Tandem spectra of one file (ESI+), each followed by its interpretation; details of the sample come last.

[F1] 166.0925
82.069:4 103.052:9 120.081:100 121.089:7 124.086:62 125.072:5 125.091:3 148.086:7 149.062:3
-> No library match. No formula scored well. It comes off at 515 s.

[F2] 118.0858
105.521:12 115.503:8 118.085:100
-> Ion formula probably C5H12NO2+. This scan alone may not settle the call. It comes off at 638 s.

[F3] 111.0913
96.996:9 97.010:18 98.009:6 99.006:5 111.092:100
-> The ion is C6H11N2+. This scan alone may not settle the call. It comes off at 574 s.

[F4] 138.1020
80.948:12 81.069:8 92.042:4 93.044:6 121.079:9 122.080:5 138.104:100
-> Ion formula probably C7H12N3+. This scan alone may not settle the call. It comes off at 510 s.

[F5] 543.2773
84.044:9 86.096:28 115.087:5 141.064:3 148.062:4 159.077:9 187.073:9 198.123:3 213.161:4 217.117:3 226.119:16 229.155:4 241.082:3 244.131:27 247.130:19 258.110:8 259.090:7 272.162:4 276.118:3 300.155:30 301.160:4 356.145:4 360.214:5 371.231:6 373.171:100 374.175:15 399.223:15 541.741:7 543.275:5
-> C23H39N6O9+; most likely C23H38N6O9 as [M+H]+. No structure assigned. Confidence 0.86. It comes off at 127 s.
Fragment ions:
- 84.044: C4H6NO+
- 86.096: C5H12N+
- 115.087: C5H11N2O+
- 148.062: C6H6N5+
- 159.077: C6H11N2O3+
- 187.073: C8H7N6+
- 226.119: C10H16N3O3+
- 247.130: C11H15N6O+
- 300.155: C13H22N3O5+
- 373.171: C15H25N4O7+
- 399.223: C18H31N4O6+
- 543.275: C23H39N6O9+ precursor

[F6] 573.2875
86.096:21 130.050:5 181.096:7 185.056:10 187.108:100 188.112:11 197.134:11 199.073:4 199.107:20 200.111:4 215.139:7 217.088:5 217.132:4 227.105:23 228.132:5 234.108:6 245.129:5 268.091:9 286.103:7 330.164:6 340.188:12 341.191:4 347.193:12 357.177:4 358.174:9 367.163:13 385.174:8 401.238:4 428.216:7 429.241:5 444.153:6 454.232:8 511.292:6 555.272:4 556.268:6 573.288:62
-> C24H41N6O10+; most likely C24H40N6O10 as [M+H]+. No structure assigned. Confidence 0.81. It comes off at 100 s.
Fragment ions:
- 86.096: C5H12N+
- 130.050: C5H8NO3+
- 181.096: C9H13N2O2+
- 187.108: C8H15N2O3+
- 199.073: C9H7N6+
- 199.107: C9H15N2O3+
- 215.139: C10H19N2O3+
- 217.132: C13H17N2O+
- 227.105: C11H11N6+
- 234.108: C8H16N3O5+
- 245.129: C14H17N2O2+
- 286.103: C11H16N3O6+
- 347.193: C14H27N4O6+
- 573.288: C24H41N6O10+ precursor

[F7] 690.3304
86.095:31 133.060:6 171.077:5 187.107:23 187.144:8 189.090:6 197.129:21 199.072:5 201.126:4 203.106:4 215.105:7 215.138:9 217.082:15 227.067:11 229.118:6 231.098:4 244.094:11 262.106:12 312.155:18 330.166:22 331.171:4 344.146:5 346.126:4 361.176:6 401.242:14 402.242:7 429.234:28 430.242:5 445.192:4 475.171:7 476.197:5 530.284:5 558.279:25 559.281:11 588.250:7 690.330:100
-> C28H48N7O13+; most likely C28H47N7O13 as [M+H]+. No structure assigned. Confidence 0.99. It comes off at 65 s.
Fragment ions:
- 133.060: C4H9N2O3+
- 171.077: C7H11N2O3+
- 187.107: C8H15N2O3+
- 187.144: C9H19N2O2+
- 197.129: C10H17N2O2+
- 201.126: C12H15N3+•
- 203.106: C13H15O2+
- 215.105: C10H11N6+
- 215.138: C10H19N2O3+
- 244.094: C10H10N7O+
- 401.242: C23H33N2O4+
- 475.171: C20H29NO12+•
- 588.250: C24H38N5O12+
- 690.330: C28H48N7O13+ precursor

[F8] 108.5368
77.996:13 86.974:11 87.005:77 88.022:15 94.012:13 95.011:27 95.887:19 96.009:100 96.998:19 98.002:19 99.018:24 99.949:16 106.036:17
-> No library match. No formula scored well. It comes off at 769 s.

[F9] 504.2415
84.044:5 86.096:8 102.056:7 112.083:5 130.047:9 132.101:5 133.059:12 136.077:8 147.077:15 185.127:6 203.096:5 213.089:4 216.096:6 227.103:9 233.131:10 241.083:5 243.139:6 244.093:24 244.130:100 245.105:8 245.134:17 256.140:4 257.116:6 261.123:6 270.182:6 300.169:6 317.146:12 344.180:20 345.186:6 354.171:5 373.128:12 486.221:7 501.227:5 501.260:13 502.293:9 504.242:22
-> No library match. No formula scored well. Fragments with one fitting formula: 136.077 C8H10NO+, 86.096 C5H12N+, 84.044 C4H6NO+. It comes off at 82 s.

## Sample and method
Sample origin: Escherichia coli
Instrument: maXis 4G
Preparation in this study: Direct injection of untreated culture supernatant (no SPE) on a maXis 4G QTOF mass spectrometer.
Sample: extract: untreated, no SPE; setting: American Gut bloom isolates; material: culture supernatant; method: direct injection, maXis 4G
Project: AMG Bloom Attack untreated supernatant
Accession: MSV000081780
